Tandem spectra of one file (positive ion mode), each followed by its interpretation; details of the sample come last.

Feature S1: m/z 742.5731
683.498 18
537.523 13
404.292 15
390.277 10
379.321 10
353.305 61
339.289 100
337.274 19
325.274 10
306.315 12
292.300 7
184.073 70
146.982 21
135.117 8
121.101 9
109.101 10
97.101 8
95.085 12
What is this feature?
Ion formula probably C42H81NO7P+. Retention time: 59.6 min.
Peaks:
95.085 = C7H11+
97.101 = C7H13+
109.101 = C8H13+
121.101 = C9H13+
135.117 = C10H15+
184.073 = C5H15NO4P+
292.300 = C20H38N+
306.315 = C21H40N+
325.274 = C20H37O3+
337.274 = C21H37O3+
339.289 = C21H39O3+
353.305 = C22H41O3+
379.321 = C24H43O3+
390.277 = C20H41NO4P+
404.292 = C21H43NO4P+
537.523 = C35H69O3+

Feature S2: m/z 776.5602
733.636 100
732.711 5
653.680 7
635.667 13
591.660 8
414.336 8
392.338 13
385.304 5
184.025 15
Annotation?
Ion formula probably C45H79NO7P+. A better scan would help confirm this. Some main peaks are unassigned, so the spectrum may be mixed. Retention time: 59.6 min.

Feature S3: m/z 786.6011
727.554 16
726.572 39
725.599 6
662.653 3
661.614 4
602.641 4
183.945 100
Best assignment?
Ion formula probably C44H85NO8P+. A better scan would help confirm this. Some main peaks are unassigned, so the spectrum may be mixed. Retention time: 59.1 min.

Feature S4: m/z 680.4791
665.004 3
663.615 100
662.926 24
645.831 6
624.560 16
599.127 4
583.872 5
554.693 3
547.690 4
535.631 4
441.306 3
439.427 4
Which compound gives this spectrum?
Ion formula probably C42H67NO4P+. Another ion of the same compound would help confirm this. Some main peaks are unassigned, so the spectrum may be mixed. Retention time: 58.7 min.

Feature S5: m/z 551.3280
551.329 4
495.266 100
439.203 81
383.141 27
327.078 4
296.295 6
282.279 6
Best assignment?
Tentatively bis(2,4-ditert-butylphenyl) phenyl phosphate, CC(C)(C)c1ccc(OP(=O)(Oc2ccccc2)Oc2ccc(C(C)(C)C)cc2C(C)(C)C)c(C(C)(C)C)c1 (C34H47O4P, [M+H]+). Estimated probability 0.55. Retention time: 58.8 min.
Peaks:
383.141 = C22H24O4P+
439.203 = C26H32O4P+
495.266 = C30H40O4P+
551.329 = C34H48O4P+ precursor
Candidates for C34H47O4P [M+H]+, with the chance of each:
bis(2,4-ditert-butylphenyl) phenyl phosphate, CC(C)(C)c1ccc(OP(=O)(Oc2ccccc2)Oc2ccc(C(C)(C)C)cc2C(C)(C)C)c(C(C)(C)C)c1 (0.55)
other (0.45)

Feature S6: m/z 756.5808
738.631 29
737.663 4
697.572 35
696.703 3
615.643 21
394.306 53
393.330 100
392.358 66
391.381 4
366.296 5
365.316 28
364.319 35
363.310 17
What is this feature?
Ion formula probably C43H81NO7P+. The selected precursor is its M+2 isotope peak. Retention time: 59.5 min.

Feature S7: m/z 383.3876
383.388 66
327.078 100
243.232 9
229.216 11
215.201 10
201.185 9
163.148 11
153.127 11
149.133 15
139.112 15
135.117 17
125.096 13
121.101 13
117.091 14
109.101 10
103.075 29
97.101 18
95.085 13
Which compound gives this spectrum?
Likely formula C25H50O2 ([M+H]+, ion C25H51O2+). Likely class: Fatty Acyls. Estimated probability 0.87. Retention time: 59.7 min.
Peaks:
95.085 = C7H11+
97.101 = C7H13+
103.075 = C5H11O2+
109.101 = C8H13+
117.091 = C6H13O2+
121.101 = C9H13+
125.096 = C8H13O+
135.117 = C10H15+
139.112 = C9H15O+
149.133 = C11H17+
153.127 = C10H17O+
163.148 = C12H19+
201.185 = C12H25O2+
215.201 = C13H27O2+
229.216 = C14H29O2+
243.232 = C15H31O2+
383.388 = C25H51O2+ precursor
Candidates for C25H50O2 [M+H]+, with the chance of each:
Methyl tetracosanoate, CCCCCCCCCCCCCCCCCCCCCCCC(=O)OC (0.38)
other (0.62)

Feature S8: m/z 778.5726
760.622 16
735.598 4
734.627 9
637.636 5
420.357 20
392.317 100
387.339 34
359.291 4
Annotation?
Tentatively the lipid PE 40:4 (C45H82NO8P, [M+H-H2O]+). A better scan would help confirm this. Estimated probability 0.65. Retention time: 59.7 min.
Peaks:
392.317 = C24H42NO3+

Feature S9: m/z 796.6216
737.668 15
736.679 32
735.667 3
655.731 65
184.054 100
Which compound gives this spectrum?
Ion formula probably C46H87NO7P+. A better scan would help confirm this. Some main peaks are unassigned, so the spectrum may be mixed. Retention time: 59.0 min.

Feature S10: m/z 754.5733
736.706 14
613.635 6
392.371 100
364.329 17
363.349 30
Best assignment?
The ion is C43H81NO7P+. A better scan would help confirm this. Some main peaks are unassigned, so the spectrum may be mixed. Retention time: 59.6 min.

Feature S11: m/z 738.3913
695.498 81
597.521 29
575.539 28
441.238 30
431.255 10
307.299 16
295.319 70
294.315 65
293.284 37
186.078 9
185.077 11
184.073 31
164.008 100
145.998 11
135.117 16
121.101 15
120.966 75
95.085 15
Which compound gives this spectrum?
Small ions: 135.117 C10H15+, 121.101 C9H13+, 95.085 C7H11+. Retention time: 59.4 min.

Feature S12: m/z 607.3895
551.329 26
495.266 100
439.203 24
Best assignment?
Likely formula C38H55O4P ([M+H]+, ion C38H56O4P+). Likely class: Organic phosphoric acids and derivatives. Estimated probability 0.88. Retention time: 58.8 min.
Peaks:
439.203 = C26H32O4P+
495.266 = C30H40O4P+
551.329 = C34H48O4P+
Candidates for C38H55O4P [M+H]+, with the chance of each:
CC(C)(C)c1ccc(OP(=O)(Oc2ccc(C(C)(C)C)cc2C(C)(C)C)Oc2ccc(C(C)(C)C)cc2C(C)(C)C)cc1 (in silico) (0.16)
(2-tert-butylphenyl) bis(2,4-ditert-butylphenyl) phosphate, CC(C)(C)c1ccc(OP(=O)(Oc2ccccc2C(C)(C)C)Oc2ccc(C(C)(C)C)cc2C(C)(C)C)c(C(C)(C)C)c1 (0.04)
other (0.80)

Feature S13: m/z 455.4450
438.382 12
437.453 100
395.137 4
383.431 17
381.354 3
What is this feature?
Ion formula probably C29H59O3+. A better scan would help confirm this. Retention time: 59.9 min.

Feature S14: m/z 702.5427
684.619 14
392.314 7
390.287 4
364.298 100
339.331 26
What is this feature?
The ion is C39H77NO7P+. Likely class: Glycerophospholipids. A better scan would help confirm this. Estimated probability 0.96. Retention time: 58.7 min.
Peaks:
364.298 = C19H43NO3P+
392.314 = C24H42NO3+

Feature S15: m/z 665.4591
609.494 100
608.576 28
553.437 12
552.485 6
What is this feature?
Ion formula probably C42H64O4P+. The selected precursor is its M+2 isotope peak. Retention time: 58.7 min.

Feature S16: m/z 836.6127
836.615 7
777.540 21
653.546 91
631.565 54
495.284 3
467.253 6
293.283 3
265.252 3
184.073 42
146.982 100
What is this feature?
Likely formula C46H88NO8P ([M+Na]+, ion C46H88NNaO8P+). Likely class: Glycerophospholipids. A better scan would help confirm this. Estimated probability 0.82. Retention time: 59.2 min.
Peaks:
146.982 = C2H5NaO4P+
467.253 = C23H41NaO6P+
777.540 = C43H79NaO8P+
836.615 = C46H88NNaO8P+ precursor

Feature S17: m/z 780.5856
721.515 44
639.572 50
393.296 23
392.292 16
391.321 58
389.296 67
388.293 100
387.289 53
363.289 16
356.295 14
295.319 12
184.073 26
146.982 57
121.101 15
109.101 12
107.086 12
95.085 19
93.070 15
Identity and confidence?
Neutral losses: C3H9N to 721.515. Small ions: 121.101 C9H13+, 109.101 C8H13+, 107.086 C8H11+, 95.085 C7H11+, 93.070 C7H9+. Retention time: 59.4 min.

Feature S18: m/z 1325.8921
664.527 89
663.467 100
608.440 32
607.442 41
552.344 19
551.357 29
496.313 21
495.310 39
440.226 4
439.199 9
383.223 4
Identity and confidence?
Ion formula probably C84H127O8P2+. Another ion of the same compound would help confirm this. Some main peaks are unassigned, so the spectrum may be mixed. Retention time: 58.9 min.

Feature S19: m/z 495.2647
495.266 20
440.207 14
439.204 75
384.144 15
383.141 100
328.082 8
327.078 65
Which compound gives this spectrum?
Tentatively tris(4-tert-butylphenyl) phosphate, CC(C)(C)c1ccc(OP(=O)(Oc2ccc(C(C)(C)C)cc2)Oc2ccc(C(C)(C)C)cc2)cc1 (C30H39O4P, [M+H]+). Likely class: Organic phosphoric acids and derivatives. Estimated probability 0.54. Retention time: 58.9 min.
Peaks:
327.078 = C18H16O4P+
383.141 = C22H24O4P+
439.204 = C26H32O4P+
495.266 = C30H40O4P+ precursor
Candidates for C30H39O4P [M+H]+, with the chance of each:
tris(4-tert-butylphenyl) phosphate, CC(C)(C)c1ccc(OP(=O)(Oc2ccc(C(C)(C)C)cc2)Oc2ccc(C(C)(C)C)cc2)cc1 (0.54)
Tris(tert-butylphenyl) phosphate, CC(C)(C)c1ccccc1OP(=O)(Oc1ccccc1C(C)(C)C)Oc1ccccc1C(C)(C)C (0.09)
tris[4-(2-methylpropyl)phenyl] phosphate, CC(C)Cc1ccc(OP(=O)(Oc2ccc(CC(C)C)cc2)Oc2ccc(CC(C)C)cc2)cc1 (0.06)
other (0.31)

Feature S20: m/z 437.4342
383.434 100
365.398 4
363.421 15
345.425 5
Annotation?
Ion formula probably C29H57O2+. Another ion of the same compound would help confirm this. Some main peaks are unassigned, so the spectrum may be mixed. Retention time: 59.7 min.

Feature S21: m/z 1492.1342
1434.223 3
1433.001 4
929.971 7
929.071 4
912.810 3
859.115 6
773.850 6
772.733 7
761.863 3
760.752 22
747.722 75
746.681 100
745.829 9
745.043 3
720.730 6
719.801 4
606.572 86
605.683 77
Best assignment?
Ion formula probably C82H161N2O16P2+. Another ion of the same compound would help confirm this. Some main peaks are unassigned, so the spectrum may be mixed. Retention time: 59.0 min.

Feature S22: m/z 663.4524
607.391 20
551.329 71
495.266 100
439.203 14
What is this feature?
[M+H]+ of C42H63O4P; probably Tris(2,4-di-tert-butylphenyl)phosphate, CC(C)(C)c1ccc(OP(=O)(Oc2ccc(C(C)(C)C)cc2C(C)(C)C)Oc2ccc(C(C)(C)C)cc2C(C)(C)C)c(C(C)(C)C)c1 or a near isomer. Likely class: Organic phosphoric acids and derivatives. Estimated probability 0.75. Retention time: 59.6 min.
Peaks:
439.203 = C26H32O4P+
495.266 = C30H40O4P+
551.329 = C34H48O4P+
607.391 = C38H56O4P+
Candidates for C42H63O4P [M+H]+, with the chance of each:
Tris(2,4-di-tert-butylphenyl)phosphate, CC(C)(C)c1ccc(OP(=O)(Oc2ccc(C(C)(C)C)cc2C(C)(C)C)Oc2ccc(C(C)(C)C)cc2C(C)(C)C)c(C(C)(C)C)c1 (0.40)
tris(3,5-ditert-butylphenyl) phosphate, CC(C)(C)c1cc(OP(=O)(Oc2cc(C(C)(C)C)cc(C(C)(C)C)c2)Oc2cc(C(C)(C)C)cc(C(C)(C)C)c2)cc(C(C)(C)C)c1 (0.04)
other (0.56)

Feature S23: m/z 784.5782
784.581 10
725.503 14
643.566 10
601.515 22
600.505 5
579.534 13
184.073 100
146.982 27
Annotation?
Ion formula probably C42H84NNaO8P+. Likely class: Glycerophospholipids. Estimated probability 0.63. Retention time: 59.5 min.
Peaks:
146.982 = C2H5NaO4P+
601.515 = C37H70NaO4+
784.581 = C42H84NNaO8P+ precursor

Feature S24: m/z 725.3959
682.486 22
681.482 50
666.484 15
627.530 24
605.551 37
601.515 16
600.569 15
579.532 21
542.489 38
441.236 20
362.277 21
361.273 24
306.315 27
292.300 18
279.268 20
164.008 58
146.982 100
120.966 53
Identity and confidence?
Unknown. Retention time: 59.5 min.

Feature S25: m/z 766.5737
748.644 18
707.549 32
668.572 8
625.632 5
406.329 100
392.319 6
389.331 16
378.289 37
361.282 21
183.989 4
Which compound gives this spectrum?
Ion formula probably C44H81NO7P+. Retention time: 59.2 min.

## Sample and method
Sample origin: Homo sapiens
Mass spectrometer: LTQ Orbitrap Velos
Sample: material: Calu-3 2B4 cells; treatment: MERS-CoV expressing RFP infection; method: lipidomics, positive mode; time: 7 hours
Dataset: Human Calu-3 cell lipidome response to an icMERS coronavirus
